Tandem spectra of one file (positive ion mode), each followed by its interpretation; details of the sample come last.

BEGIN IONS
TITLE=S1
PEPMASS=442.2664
107.0527 21
120.0833 6
149.0609 5 C9H9O2+
187.1439 8 C9H19N2O2+
205.1330 12 C12H17N2O+
206.1187 100 C12H16NO2+
207.1212 12
220.1335 6 C13H18NO2+
276.2084 5 C16H26N3O+
277.1920 11 C16H25N2O2+
END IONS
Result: Ion C25H36N3O4+, likely [M+H]+ of C25H35N3O4; structure open. Class: Phenols. Estimated probability 0.83. It comes off at 3.4 min.
Structure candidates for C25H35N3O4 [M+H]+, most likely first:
  O=C(CCc1ccc(O)cc1)NCCCCNCCCNC(=O)CCc1ccc(O)cc1 (in silico) (9%)
  NCCCCN(CCCNC(=O)CCc1ccc(O)cc1)C(=O)CCc1ccc(O)cc1 (in silico) (8%)
  other (83%)

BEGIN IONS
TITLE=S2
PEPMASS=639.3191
116.0740 46
218.1009 34
236.1147 100 C9H18NO6+
263.1390 83 C14H19N2O3+
264.1375 30
295.1660 32 C15H23N2O4+
313.1722 53
331.1842 28 C10H27N4O8+
349.1988 50
377.1886 37 C11H29N4O10+
END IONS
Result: Ion C30H47N4O11+, likely [M+H]+ of C30H46N4O11; structure open. Class: Carboxylic acids and derivatives. Estimated probability 0.89. It comes off at 3.6 min.
Structure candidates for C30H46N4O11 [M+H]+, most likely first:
  CC(C)CC(NC(=O)C(NCC(=O)C(O)C(O)C(O)CO)C(C)O)C(=O)NC(Cc1ccccc1)C(=O)N1CCCC1C(=O)O (in silico) (9%)
  CCC(C)C(NC(=O)C(NCC(=O)C(O)C(O)C(O)CO)C(C)O)C(=O)NC(Cc1ccccc1)C(=O)N1CCCC1C(=O)O (in silico) (9%)
  other (82%)

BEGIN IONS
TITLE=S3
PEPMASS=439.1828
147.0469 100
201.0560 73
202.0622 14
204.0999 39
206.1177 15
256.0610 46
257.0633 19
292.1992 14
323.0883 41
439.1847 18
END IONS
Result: Best ion formula, uncertain: C24H27N2O6+. This scan alone may not settle the call. It comes off at 3.6 min.

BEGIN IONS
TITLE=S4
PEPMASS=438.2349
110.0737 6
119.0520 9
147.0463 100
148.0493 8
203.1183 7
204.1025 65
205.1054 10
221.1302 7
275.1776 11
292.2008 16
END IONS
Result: Ion formula C25H32N3O4+; adduct and structure open. It comes off at 3.7 min.

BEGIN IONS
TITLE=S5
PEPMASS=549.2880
100.0798 17
116.0739 40
120.0843 15
146.0840 100 C9H10N2+•
147.0903 8
239.1723 22 C8H23N4O4+
259.1648 76 C12H23N2O4+
263.1374 50
264.1413 7
287.1568 23
END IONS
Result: Best ion formula, uncertain: C27H41N4O8+. Estimated probability 0.63. It comes off at 3.7 min.

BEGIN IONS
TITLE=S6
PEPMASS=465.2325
86.1017 8
180.1021 8 C10H14NO2+
186.1249 7 C8H16N3O2+
194.0655 7 C6H12NO6+
201.1115 9 C10H17O4+
293.0851 8
337.2045 7 C20H25N4O+
370.8864 11
375.1485 7
465.2341 100 C22H33N4O7+ (precursor)
END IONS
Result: Best ion formula, uncertain: C22H33N4O7+. This spectrum alone may not be enough to confirm it. Estimated probability 0.53. It comes off at 3.9 min.

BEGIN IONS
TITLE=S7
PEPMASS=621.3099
116.0724 21
215.1346 15
218.1037 33 C9H16NO5+
263.1375 84
264.1422 18
331.1851 95
332.1879 28
359.1822 100 C16H27N2O7+
506.2477 19 C25H36N3O8+
507.2560 16 C27H39O9+
END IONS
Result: Ion C30H45N4O10+, likely [M+H]+ of C30H44N4O10; structure open. This scan alone may not settle the call. Estimated probability 0.86. It comes off at 4.0 min.

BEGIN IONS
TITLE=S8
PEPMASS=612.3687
157.1349 100 C8H17N2O+
158.1399 21
185.1293 86 C9H17N2O2+
213.1588 25
242.1502 67 C11H20N3O3+
270.1773 43 C8H24N5O5+
327.2391 35 C16H31N4O3+
341.2130 27
355.2344 33
454.2992 27 C17H40N7O7+
END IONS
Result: Ion C28H50N7O8+, likely [M+H]+ of C28H49N7O8; structure open. This scan alone may not settle the call. Estimated probability 0.84. It comes off at 4.1 min.

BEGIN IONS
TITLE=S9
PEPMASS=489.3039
86.1016 31
116.0733 32
120.0857 42
175.1236 12 C11H15N2+
178.0593 9
229.1540 14 C11H21N2O3+
233.1667 100 C14H21N2O+
234.1662 20
261.1620 50 C15H21N2O2+
262.1626 9
END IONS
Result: Ion C26H41N4O5+, likely [M+H]+ of C26H40N4O5; structure open. Estimated probability 0.76. It comes off at 4.1 min.
Structure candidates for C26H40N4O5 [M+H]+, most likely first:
  CC(C)CC(NC(=O)C(N)Cc1ccccc1)C(=O)NC(CC(C)C)C(=O)N1CCCC1C(=O)O (in silico) (4%)
  CCC(C)C(NC(=O)C(N)Cc1ccccc1)C(=O)NC(CC(C)C)C(=O)N1CCCC1C(=O)O (in silico) (4%)
  CCC(C)C(NC(=O)C(CC(C)C)NC(=O)C(N)Cc1ccccc1)C(=O)N1CCCC1C(=O)O (in silico) (3%)
  other (89%)

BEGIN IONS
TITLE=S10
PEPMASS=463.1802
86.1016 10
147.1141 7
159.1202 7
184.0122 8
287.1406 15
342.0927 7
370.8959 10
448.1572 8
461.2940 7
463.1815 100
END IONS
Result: Ion formula C24H28N2NaO6+; adduct and structure open. This ion alone may not settle the call. It comes off at 4.2 min.

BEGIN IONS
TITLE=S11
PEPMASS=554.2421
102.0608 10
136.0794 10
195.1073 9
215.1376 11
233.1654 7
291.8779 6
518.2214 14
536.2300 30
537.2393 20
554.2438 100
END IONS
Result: Not annotated. It comes off at 4.2 min.

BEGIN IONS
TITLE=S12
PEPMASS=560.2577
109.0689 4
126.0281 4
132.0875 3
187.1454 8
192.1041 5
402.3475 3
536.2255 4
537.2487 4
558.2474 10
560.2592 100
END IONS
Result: Best ion formula, uncertain: C28H38N3O9+. This spectrum alone may not be enough to confirm it. It comes off at 4.3 min.

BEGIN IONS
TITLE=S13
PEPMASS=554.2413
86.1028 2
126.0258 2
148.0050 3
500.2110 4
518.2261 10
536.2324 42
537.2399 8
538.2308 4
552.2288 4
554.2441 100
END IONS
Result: Neutral losses: H2O to 536.2324, 2 H2O to 518.2261. It comes off at 4.4 min.

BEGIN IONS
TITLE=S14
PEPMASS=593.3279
343.1637 69
344.1706 100 C14H24N4O6+•
345.1747 20
468.2470 18 C26H34N3O5+
469.2539 16
470.2566 4
591.3157 4
593.3311 24 C33H45N4O6+ (precursor)
END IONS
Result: Ion C33H45N4O6+, likely [M+H]+ of C33H44N4O6; structure open. Class: Tetrapyrroles and derivatives. Estimated probability 0.73. It comes off at 4.4 min.
Structure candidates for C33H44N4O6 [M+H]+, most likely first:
  CCC1=C(C)C(Cc2[nH]c(C=C3N=C(CC4NC(=O)C(C)C4CC)C(C)=C3CCC(=O)O)c(CCC(=O)O)c2C)NC1=O (in silico) (16%)
  other (84%)

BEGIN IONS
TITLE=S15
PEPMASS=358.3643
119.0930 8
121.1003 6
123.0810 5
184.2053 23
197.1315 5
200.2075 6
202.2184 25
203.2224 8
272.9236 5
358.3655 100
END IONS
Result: Best ion formula, uncertain: C22H48NO2+. This scan alone may not settle the call. It comes off at 4.8 min.

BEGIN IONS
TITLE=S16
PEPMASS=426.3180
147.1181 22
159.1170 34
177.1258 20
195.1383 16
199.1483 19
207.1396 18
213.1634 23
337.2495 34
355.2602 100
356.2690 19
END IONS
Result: Ion formula C24H44NO5+; adduct and structure open. This scan alone may not settle the call. It comes off at 5.2 min.

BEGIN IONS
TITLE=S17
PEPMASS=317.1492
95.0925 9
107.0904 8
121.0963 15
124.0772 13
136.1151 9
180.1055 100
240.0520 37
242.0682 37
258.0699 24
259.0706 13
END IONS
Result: By mass alone: 121.0963 C4H13N2O2+. It comes off at 5.6 min.

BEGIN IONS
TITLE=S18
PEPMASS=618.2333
148.0057 64 C4H6NO3S+
162.0560 56 C9H8NO2+
202.0862 56
230.0413 100
313.1534 49
395.2556 65
477.9817 55
484.2472 70
520.2695 50 C26H43NNaO6S+ (H2O4S lost)
540.0085 75
END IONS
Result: Best ion formula, uncertain: C26H45NNaO10S2+. This scan alone may not settle the call. Estimated probability 0.79. It comes off at 5.8 min.

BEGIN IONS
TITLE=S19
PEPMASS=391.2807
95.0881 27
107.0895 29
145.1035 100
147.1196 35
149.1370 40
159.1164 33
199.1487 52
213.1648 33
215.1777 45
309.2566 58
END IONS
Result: Ion formula C24H39O4+; adduct and structure open. This scan alone may not settle the call. Much of the strong signal is not assigned to this ion. It comes off at 5.9 min.

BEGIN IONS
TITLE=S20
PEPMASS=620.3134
148.0062 14
230.0417 100 C9H10O7+•
231.0471 18
395.2606 9
413.2674 24
455.9843 8
484.2438 12
502.2509 15 C20H40NO13+
540.0084 22
620.3132 29 C25H50NO16+ (precursor)
END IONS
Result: Best ion formula, uncertain: C25H50NO16+. This spectrum alone may not be enough to confirm it. Estimated probability 0.50. It comes off at 6.1 min.

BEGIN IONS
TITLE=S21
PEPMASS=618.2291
148.0047 100 C2H7NNaO3S+
230.0450 44
355.2615 34
395.2528 58
413.2663 55 C24H38NaO4+
484.2478 74
502.2505 86
520.2736 69 C26H43NNaO6S+ (H2O4S lost)
521.2768 42
540.0032 46
END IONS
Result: Tentatively 3-Sulfocholyltaurine, CC(CCC(=O)NCCS(=O)(=O)O)C1CCC2C3C(O)CC4CC(OS(=O)(=O)O)CCC4(C)C3CC(O)C12C or a related isomer (C26H45NO10S2, [M+Na]+). Class: Steroids and steroid derivatives. This scan alone may not settle the call. Estimated probability 0.50. It comes off at 6.1 min.
Structure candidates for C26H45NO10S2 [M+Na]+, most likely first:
  3-Sulfocholyltaurine, CC(CCC(=O)NCCS(=O)(=O)O)C1CCC2C3C(O)CC4CC(OS(=O)(=O)O)CCC4(C)C3CC(O)C12C (13%)
  CC(CCC(=O)NCCS(=O)(=O)O)C1C(O)CC2C3C(O)CC4CC(OS(=O)(=O)O)CCC4(C)C3CCC21C (in silico) (4%)
  CC(CCC(=O)NCCS(=O)(=O)O)C1CCC2C3C(OS(=O)(=O)O)CC4CC(O)CCC4(C)C3CC(O)C12C (3%)
  other (80%)

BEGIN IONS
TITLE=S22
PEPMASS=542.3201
104.1132 13
125.0023 23
146.9834 5 C4H4O4P+
184.0737 100 C5H15NO4P+
185.0825 6 C9H13O4+
209.1356 6
227.1761 5
358.9516 5
481.2202 6
485.9011 5
END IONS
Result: Ion C28H49NO7P+, likely [M+H]+ of C28H48NO7P; structure open. Class: Glycerophospholipids. Estimated probability 0.73. It comes off at 6.1 min.

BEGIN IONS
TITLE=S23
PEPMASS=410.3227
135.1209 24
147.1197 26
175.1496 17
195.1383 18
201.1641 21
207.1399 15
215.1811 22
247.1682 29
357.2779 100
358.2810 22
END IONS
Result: Ion formula C24H44NO4+; adduct and structure open. This scan alone may not settle the call. It comes off at 6.2 min.

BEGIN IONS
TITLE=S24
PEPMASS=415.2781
107.0890 4
119.0909 6
133.1035 4
135.1180 5 C10H15+
175.1489 4 C13H19+
201.1637 6 C15H21+
221.1537 4 C14H21O2+
357.2815 9 C24H37O2+ (H3NaO2 lost)
413.2326 9
415.2797 100 C24H40NaO4+ (precursor)
END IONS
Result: Ion formula C24H40NaO4+; adduct and structure open. Class: Steroids and steroid derivatives. Estimated probability 0.98. It comes off at 6.2 min.
Structure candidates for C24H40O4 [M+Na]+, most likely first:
  Hyodeoxycholic acid, CC(CCC(=O)O)C1CCC2C3CC(O)C4CC(O)CCC4(C)C3CCC12C (10%)
  CC(CCC(=O)O)C1CCC2C1C(C)CC1C2C(O)CC2CC(O)CCC21C (5%)
  Deoxycholic acid, CC(CCC(=O)O)C1CCC2C3CCC4CC(O)CCC4(C)C3CC(O)C12C (4%)
  other (81%)

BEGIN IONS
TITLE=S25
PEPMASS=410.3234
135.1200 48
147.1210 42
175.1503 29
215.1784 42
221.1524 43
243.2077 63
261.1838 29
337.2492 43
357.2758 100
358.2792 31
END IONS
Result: Ion formula C24H44NO4+; adduct and structure open. Much of the strong signal is not assigned to this ion. It comes off at 6.2 min.

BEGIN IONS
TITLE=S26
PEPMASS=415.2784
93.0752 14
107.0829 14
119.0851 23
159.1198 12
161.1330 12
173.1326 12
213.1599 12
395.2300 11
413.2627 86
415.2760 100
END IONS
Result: Tentative formulas, best first: C21H39N2O6+ (60% of fragment height). By mass alone: 173.1326 C13H17+, 161.1330 C12H17+. It comes off at 6.3 min.

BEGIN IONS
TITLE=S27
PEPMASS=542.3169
125.0053 7
146.9843 100 C4H4O4P+
161.1339 7 C12H17+
184.0759 21 C12H10NO+
337.2108 8
337.2716 55
338.2815 15
483.2418 32
484.2474 16
542.3201 6 C26H50NNaO7P+ (precursor)
END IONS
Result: Best ion formula, uncertain: C26H50NNaO7P+. Class: Glycerophospholipids. Estimated probability 0.57. It comes off at 6.3 min.

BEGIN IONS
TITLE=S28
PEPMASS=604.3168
214.0496 100 C12H8NO3+
215.0530 4
413.2671 46
414.2661 7 C25H36NO4+
431.2825 5
604.3246 49 C34H47NNaO7+ (precursor)
END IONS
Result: Best ion formula, uncertain: C34H47NNaO7+. Estimated probability 0.64. It comes off at 6.3 min.
Structure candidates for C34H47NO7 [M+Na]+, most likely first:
  CC(CCC(=O)O)C1CCC2C3C(O)CC4CC(OC(=O)CC5C(=O)Nc6ccccc65)CCC4(C)C3CC(O)C12C (in silico) (23%)
  other (77%)

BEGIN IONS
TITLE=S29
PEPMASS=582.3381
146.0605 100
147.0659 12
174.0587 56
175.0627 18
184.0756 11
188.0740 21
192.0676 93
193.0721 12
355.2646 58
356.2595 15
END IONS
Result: Ion formula C34H48NO7+; adduct and structure open. This scan alone may not settle the call. It comes off at 6.3 min.

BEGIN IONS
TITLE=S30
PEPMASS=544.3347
104.1111 27
125.0026 5
146.9834 7 C4H4O4P+
184.0739 100 C5H15NO4P+
185.0784 6
483.2447 17
484.2458 6
544.3390 5 C28H51NO7P+ (precursor)
END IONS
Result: Likely the lipid LPC 20:4 (C28H50NO7P, [M+H]+). Estimated probability 0.87. It comes off at 6.4 min.

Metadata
Species: Mus musculus
Instrument: maXis 4G
Extract: methanol-water (7:3)
Treatment: PLT bile acid gavage
Material: feces
Title: Bile acids gavage experiment
